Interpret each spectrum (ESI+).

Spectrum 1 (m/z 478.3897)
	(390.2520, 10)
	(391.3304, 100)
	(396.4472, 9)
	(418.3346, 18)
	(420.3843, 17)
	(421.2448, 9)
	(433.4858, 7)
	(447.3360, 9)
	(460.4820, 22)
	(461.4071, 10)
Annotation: Best ion formula, uncertain: C29H52NO4+. Some main peaks are unassigned, so the spectrum may be mixed. Eluted at 33.1 min.

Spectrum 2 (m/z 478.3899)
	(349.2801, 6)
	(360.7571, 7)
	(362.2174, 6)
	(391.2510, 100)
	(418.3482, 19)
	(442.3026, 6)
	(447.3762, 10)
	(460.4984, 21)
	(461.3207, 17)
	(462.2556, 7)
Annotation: Best ion formula, uncertain: C29H52NO4+. A better scan would help confirm this. Some main peaks are unassigned, so the spectrum may be mixed. Eluted at 33.3 min.

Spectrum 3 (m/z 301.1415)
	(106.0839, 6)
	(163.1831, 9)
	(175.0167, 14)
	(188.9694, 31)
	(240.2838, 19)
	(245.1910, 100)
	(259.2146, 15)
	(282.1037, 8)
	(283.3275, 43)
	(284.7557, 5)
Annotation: Ion formula C16H22NaO4+; adduct and structure open. A better scan would help confirm this. Some main peaks are unassigned, so the spectrum may be mixed. Eluted at 33.3 min.

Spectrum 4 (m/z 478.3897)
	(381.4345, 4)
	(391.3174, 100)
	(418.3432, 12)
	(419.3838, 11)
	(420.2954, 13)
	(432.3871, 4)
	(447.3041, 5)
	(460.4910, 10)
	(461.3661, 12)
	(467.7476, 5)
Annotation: Best ion formula, uncertain: C29H52NO4+. Eluted at 33.5 min.

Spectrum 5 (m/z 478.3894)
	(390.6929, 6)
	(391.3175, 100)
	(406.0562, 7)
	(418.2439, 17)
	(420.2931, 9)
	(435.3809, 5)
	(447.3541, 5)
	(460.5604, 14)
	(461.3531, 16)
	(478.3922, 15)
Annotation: Best ion formula, uncertain: C29H52NO4+. A better scan would help confirm this. Eluted at 33.8 min.

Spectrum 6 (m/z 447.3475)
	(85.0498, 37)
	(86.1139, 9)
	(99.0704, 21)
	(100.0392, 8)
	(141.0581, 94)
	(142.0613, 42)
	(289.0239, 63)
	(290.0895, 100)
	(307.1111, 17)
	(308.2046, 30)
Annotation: Best ion formula, uncertain: C28H47O4+. A better scan would help confirm this. Some main peaks are unassigned, so the spectrum may be mixed. Eluted at 33.6 min.

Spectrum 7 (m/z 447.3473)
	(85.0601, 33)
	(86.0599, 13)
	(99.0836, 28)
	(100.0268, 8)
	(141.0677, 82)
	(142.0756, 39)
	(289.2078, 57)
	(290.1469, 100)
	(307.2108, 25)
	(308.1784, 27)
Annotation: Best ion formula, uncertain: C28H47O4+. A better scan would help confirm this. Some main peaks are unassigned, so the spectrum may be mixed. Eluted at 33.8 min.

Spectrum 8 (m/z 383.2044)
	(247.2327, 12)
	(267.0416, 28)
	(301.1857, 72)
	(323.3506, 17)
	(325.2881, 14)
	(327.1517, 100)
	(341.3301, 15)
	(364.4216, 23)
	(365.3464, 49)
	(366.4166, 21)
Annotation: Ion formula C18H32NaO7+; adduct and structure open. A better scan would help confirm this. Some main peaks are unassigned, so the spectrum may be mixed. Eluted at 34.0 min.

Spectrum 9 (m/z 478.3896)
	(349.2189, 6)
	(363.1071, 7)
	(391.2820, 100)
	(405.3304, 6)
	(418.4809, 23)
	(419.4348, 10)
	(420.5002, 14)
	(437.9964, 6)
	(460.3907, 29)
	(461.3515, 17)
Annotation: Best ion formula, uncertain: C29H52NO4+. A better scan would help confirm this. Eluted at 33.6 min.

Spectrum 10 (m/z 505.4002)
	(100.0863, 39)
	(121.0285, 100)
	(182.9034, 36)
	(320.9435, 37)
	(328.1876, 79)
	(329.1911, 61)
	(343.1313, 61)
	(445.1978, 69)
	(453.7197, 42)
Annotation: Best ion formula, uncertain: C30H53N2O4+. Eluted at 33.9 min.

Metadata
Source: Homo sapiens
Instrument: LTQ Orbitrap Velos
Study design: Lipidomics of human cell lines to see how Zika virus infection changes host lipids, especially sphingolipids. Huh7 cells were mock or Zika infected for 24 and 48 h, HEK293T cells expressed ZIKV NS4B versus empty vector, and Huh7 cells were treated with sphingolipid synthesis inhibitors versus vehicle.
This injection: strain: HEK293T cell line; genotype: empty vector control; material: cultured cells (lipid extract); method: positive ion mode lipidomics, LC-MS/MS
Study: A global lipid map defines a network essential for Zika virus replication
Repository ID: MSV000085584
